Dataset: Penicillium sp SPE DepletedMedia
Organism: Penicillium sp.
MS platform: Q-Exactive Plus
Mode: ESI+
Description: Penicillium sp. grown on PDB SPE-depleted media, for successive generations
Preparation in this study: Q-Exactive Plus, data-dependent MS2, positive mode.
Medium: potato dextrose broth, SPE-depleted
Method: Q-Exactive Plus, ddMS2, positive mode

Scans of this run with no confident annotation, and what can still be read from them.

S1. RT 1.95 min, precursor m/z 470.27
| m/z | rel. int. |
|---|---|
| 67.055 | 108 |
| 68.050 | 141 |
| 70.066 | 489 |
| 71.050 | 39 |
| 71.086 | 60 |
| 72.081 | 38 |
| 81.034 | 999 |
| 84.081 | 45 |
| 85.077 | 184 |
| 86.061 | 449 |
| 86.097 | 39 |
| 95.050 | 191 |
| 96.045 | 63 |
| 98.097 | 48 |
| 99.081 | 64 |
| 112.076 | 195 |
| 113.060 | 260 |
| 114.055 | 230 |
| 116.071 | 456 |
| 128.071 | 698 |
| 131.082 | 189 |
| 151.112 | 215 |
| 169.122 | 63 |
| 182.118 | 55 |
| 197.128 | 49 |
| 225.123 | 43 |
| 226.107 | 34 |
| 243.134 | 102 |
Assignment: Low-mass fragments fit 131.082 C5H11N2O2+, 128.071 C6H10NO2+, 116.071 C5H10NO2+, 114.055 C5H8NO2+, 113.060 C6H9O2+, 112.076 C6H10NO+, 99.081 C6H11O+, 96.045 C5H6NO+, 95.050 C6H7O+, 86.061 C4H8NO+, 85.077 C4H9N2+, 81.034 C5H5O+, 71.086 C5H11+, 70.066 C4H8N+, 68.050 C4H6N+. Often a marker: 70.066 (proline immonium); isomers are possible.

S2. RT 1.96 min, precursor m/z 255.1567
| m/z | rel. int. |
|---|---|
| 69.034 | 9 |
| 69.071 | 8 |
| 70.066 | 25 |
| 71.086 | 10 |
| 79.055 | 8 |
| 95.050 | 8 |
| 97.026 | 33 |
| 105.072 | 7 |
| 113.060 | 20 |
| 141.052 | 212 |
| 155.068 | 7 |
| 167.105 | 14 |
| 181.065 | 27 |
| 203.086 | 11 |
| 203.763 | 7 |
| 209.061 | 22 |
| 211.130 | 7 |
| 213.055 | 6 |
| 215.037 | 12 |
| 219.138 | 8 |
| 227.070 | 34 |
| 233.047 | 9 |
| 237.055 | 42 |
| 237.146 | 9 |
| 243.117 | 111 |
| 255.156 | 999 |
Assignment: Not annotated.

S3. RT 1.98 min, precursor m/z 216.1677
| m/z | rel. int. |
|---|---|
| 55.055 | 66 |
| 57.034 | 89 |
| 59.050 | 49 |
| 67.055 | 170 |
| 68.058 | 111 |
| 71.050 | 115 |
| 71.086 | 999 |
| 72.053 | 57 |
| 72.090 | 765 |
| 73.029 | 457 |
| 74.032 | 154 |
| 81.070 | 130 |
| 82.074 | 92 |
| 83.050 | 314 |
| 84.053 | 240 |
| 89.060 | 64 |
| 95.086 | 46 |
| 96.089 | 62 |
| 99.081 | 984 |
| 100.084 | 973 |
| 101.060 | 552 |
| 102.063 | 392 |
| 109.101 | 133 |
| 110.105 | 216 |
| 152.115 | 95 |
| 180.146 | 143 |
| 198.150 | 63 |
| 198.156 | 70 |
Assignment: C12H23O3+; most likely C12H22O3 as [M+H]+. No structure assigned. The selected precursor is its M+1 isotope peak.

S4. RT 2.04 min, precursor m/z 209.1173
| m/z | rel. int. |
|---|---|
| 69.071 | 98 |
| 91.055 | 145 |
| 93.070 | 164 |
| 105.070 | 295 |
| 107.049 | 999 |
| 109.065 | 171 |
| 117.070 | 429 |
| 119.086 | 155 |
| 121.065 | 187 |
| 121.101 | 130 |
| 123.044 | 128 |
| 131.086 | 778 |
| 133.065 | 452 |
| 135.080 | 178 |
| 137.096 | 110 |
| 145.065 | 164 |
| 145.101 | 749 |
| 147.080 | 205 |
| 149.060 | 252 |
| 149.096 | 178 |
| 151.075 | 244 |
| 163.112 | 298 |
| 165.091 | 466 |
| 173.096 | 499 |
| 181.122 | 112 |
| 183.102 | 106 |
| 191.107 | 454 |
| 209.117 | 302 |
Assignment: Low-mass fragments fit 137.096 C9H13O+, 135.080 C9H11O+, 133.065 C9H9O+, 131.086 C10H11+, 123.044 C7H7O2+, 121.101 C9H13+, 121.065 C8H9O+, 119.086 C9H11+, 117.070 C9H9+, 109.065 C7H9O+, 107.049 C7H7O+, 105.070 C8H9+, 93.070 C7H9+, 91.055 C7H7+.

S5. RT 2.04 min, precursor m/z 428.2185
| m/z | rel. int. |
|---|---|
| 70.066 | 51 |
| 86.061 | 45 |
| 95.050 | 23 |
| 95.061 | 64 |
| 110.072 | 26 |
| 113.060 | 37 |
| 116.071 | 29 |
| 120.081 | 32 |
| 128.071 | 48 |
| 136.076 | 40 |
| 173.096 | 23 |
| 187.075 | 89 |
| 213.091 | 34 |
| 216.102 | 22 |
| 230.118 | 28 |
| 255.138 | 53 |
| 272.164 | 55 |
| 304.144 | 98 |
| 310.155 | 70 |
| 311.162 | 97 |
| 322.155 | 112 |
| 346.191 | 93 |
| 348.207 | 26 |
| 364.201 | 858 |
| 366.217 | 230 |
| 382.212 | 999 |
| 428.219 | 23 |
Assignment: Low-mass fragments fit 95.061 C5H7N2+, 70.066 C4H8N+.

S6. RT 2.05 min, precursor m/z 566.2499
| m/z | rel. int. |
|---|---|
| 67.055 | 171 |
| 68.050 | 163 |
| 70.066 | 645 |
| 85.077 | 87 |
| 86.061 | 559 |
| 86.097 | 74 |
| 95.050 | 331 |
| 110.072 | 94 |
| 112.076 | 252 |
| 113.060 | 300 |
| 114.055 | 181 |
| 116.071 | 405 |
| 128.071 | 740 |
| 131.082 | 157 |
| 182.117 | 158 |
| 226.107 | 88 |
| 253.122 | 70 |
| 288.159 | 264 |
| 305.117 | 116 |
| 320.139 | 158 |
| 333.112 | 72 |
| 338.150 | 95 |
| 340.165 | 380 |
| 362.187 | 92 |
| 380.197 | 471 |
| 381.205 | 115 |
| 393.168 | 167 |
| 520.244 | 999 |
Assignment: Low-mass fragments fit 131.082 C5H11N2O2+, 128.071 C6H10NO2+, 116.071 C5H10NO2+, 114.055 C5H8NO2+, 113.060 C6H9O2+, 112.076 C6H10NO+, 110.072 C5H8N3+, 95.050 C6H7O+, 86.097 C5H12N+, 86.061 C4H8NO+, 85.077 C4H9N2+, 70.066 C4H8N+, 68.050 C4H6N+. Often a marker: 70.066 (proline immonium); isomers are possible.

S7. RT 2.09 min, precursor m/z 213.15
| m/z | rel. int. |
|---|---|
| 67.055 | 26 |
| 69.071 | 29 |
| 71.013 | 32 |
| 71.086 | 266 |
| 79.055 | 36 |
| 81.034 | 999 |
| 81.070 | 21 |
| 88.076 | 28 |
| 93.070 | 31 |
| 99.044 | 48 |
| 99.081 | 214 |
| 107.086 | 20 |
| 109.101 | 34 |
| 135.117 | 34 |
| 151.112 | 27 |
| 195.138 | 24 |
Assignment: Low-mass fragments fit 99.081 C6H11O+, 81.034 C5H5O+, 71.086 C5H11+.

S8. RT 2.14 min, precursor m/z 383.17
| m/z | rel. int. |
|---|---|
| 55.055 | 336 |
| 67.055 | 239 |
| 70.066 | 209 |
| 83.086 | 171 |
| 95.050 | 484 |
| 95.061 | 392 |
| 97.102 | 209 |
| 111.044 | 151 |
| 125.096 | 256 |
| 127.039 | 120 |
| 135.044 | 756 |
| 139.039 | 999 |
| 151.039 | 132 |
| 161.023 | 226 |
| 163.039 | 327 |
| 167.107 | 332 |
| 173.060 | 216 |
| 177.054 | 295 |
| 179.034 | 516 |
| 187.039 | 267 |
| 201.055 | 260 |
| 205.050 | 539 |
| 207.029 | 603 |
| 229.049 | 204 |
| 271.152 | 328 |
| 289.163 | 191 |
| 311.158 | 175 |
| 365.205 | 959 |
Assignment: Low-mass fragments fit 139.039 C7H7O3+, 127.039 C6H7O3+, 125.096 C8H13O+, 111.044 C6H7O2+, 97.102 C7H13+, 95.061 C5H7N2+, 95.050 C6H7O+, 83.086 C6H11+, 70.066 C4H8N+, 67.055 C5H7+. Often a marker: 70.066 (proline immonium); isomers are possible.

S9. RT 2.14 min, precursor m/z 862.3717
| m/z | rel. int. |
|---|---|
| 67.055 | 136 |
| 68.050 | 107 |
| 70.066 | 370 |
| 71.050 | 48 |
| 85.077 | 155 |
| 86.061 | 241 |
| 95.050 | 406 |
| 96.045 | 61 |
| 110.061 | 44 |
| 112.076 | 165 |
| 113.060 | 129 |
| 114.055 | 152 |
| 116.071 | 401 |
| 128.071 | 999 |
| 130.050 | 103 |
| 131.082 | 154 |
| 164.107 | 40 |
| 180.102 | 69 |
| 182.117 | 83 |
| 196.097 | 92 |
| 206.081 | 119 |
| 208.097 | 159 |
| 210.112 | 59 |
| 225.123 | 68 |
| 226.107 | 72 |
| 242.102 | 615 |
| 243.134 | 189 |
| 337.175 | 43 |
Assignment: Low-mass fragments fit 131.082 C5H11N2O2+, 130.050 C5H8NO3+, 128.071 C6H10NO2+, 116.071 C5H10NO2+, 114.055 C5H8NO2+, 113.060 C6H9O2+, 112.076 C6H10NO+, 96.045 C5H6NO+, 95.050 C6H7O+, 86.061 C4H8NO+, 85.077 C4H9N2+, 68.050 C4H6N+.

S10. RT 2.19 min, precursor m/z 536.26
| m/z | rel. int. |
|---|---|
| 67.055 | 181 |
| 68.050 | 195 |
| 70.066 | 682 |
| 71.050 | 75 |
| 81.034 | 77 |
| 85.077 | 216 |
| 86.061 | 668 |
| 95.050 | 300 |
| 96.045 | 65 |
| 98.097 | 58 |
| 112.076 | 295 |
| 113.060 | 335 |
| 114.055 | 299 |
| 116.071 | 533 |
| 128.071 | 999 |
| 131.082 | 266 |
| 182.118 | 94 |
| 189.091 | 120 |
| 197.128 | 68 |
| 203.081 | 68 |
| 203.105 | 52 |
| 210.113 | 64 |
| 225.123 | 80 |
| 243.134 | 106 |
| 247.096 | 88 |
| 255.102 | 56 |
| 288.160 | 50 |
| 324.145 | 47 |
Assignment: Low-mass fragments fit 131.082 C5H11N2O2+, 128.071 C6H10NO2+, 116.071 C5H10NO2+, 114.055 C5H8NO2+, 113.060 C6H9O2+, 112.076 C6H10NO+, 98.097 C6H12N+, 96.045 C5H6NO+, 95.050 C6H7O+, 86.061 C4H8NO+, 85.077 C4H9N2+, 81.034 C5H5O+, 71.050 C4H7O+.

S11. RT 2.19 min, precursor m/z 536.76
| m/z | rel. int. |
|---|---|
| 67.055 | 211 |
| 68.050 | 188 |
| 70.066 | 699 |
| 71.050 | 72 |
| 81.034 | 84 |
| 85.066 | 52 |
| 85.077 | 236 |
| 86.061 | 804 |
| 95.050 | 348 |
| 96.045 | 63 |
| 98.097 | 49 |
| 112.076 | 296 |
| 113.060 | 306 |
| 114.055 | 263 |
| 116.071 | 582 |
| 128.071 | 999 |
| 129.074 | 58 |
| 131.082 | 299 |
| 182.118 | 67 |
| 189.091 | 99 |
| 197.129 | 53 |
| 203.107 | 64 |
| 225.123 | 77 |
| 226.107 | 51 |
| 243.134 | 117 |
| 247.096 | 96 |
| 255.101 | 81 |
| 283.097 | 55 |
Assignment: Low-mass fragments fit 131.082 C5H11N2O2+, 128.071 C6H10NO2+, 116.071 C5H10NO2+, 114.055 C5H8NO2+, 113.060 C6H9O2+, 112.076 C6H10NO+, 96.045 C5H6NO+, 95.050 C6H7O+, 86.061 C4H8NO+, 85.077 C4H9N2+, 81.034 C5H5O+, 71.050 C4H7O+.

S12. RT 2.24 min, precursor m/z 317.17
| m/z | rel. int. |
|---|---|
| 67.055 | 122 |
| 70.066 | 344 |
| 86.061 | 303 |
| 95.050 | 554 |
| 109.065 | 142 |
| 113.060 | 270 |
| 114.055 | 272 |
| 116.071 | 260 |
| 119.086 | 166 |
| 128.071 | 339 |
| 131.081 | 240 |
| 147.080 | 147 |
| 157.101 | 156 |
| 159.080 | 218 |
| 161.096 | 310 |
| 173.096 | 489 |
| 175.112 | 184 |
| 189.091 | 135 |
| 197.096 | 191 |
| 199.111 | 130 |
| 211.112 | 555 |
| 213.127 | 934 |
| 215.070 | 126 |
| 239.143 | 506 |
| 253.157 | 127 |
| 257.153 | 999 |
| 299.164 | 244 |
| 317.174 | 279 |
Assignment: Low-mass fragments fit 128.071 C6H10NO2+, 119.086 C9H11+, 116.071 C5H10NO2+, 114.055 C5H8NO2+, 113.060 C6H9O2+, 109.065 C7H9O+, 95.050 C6H7O+, 86.061 C4H8NO+, 70.066 C4H8N+, 67.055 C5H7+. Often a marker: 70.066 (proline immonium); isomers are possible.

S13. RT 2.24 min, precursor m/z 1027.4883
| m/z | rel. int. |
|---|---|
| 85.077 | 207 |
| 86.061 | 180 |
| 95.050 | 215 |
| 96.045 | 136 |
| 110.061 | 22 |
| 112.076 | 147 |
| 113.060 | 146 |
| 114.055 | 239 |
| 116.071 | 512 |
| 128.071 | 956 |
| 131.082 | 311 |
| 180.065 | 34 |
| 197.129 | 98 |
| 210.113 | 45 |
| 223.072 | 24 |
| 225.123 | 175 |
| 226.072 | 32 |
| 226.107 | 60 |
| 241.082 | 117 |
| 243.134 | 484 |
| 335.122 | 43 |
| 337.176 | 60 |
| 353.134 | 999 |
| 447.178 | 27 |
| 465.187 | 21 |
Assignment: Low-mass fragments fit 131.082 C5H11N2O2+, 128.071 C6H10NO2+, 116.071 C5H10NO2+, 114.055 C5H8NO2+, 113.060 C6H9O2+, 112.076 C6H10NO+, 96.045 C5H6NO+, 95.050 C6H7O+, 86.061 C4H8NO+, 85.077 C4H9N2+.

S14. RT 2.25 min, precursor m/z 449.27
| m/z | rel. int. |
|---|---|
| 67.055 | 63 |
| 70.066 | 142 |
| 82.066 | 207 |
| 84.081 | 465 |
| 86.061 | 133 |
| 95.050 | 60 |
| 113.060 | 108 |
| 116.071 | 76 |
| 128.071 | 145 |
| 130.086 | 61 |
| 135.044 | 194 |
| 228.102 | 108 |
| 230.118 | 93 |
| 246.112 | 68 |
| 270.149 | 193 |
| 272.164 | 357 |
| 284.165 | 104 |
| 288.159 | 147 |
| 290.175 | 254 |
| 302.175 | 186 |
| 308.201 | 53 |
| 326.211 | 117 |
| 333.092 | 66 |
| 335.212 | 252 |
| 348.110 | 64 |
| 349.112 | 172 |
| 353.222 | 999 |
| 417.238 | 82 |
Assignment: Low-mass fragments fit 130.086 C6H12NO2+, 128.071 C6H10NO2+, 116.071 C5H10NO2+, 113.060 C6H9O2+, 95.050 C6H7O+, 86.061 C4H8NO+, 84.081 C5H10N+, 82.066 C5H8N+, 70.066 C4H8N+. Often a marker: 84.081 (lysine or pipecolate immonium); isomers are possible.

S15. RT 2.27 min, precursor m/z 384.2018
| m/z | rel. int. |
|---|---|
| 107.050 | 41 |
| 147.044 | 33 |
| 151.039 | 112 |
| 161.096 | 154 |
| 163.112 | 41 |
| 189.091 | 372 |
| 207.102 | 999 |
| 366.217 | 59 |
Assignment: Low-mass fragments fit 161.096 C11H13O+, 151.039 C8H7O3+.

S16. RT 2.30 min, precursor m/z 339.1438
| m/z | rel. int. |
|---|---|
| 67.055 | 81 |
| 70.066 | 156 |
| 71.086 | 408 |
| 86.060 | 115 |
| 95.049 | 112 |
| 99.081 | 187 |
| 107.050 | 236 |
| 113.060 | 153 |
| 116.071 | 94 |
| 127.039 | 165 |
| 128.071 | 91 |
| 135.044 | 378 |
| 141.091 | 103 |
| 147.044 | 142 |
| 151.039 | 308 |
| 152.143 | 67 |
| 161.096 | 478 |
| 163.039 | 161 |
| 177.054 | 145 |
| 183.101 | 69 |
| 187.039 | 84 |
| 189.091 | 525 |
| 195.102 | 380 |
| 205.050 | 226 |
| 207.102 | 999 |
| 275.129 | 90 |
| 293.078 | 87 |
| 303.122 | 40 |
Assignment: Low-mass fragments fit 152.143 C10H18N+, 151.039 C8H7O3+, 128.071 C6H10NO2+, 127.039 C6H7O3+, 116.071 C5H10NO2+, 113.060 C6H9O2+, 107.050 C7H7O+, 99.081 C6H11O+, 95.049 C6H7O+, 86.060 C4H8NO+, 67.055 C5H7+.

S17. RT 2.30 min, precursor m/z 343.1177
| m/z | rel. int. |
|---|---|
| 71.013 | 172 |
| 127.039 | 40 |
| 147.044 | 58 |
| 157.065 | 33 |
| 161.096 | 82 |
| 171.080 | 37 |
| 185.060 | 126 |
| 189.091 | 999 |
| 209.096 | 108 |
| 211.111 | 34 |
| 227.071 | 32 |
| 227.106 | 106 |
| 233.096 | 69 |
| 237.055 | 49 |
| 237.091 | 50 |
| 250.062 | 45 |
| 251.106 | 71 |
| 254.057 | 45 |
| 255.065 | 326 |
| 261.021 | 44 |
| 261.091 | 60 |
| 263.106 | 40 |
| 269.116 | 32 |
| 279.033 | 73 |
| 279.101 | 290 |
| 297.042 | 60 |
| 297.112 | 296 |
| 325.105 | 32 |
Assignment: Low-mass fragments fit 71.013 C3H3O2+.

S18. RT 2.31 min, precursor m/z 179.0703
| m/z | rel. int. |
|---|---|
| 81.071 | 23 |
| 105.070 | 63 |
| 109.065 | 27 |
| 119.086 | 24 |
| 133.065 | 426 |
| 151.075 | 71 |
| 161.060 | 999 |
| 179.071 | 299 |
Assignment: Low-mass fragments fit 133.065 C9H9O+, 105.070 C8H9+. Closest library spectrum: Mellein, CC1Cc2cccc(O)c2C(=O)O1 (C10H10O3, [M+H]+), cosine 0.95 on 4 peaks; too weak to name it.

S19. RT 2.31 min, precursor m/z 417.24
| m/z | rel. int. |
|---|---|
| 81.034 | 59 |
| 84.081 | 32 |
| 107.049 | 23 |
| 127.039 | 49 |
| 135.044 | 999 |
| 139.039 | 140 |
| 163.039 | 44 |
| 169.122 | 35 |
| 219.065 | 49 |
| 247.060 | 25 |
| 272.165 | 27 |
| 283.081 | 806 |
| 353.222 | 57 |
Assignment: Low-mass fragments fit 139.039 C7H7O3+, 81.034 C5H5O+.
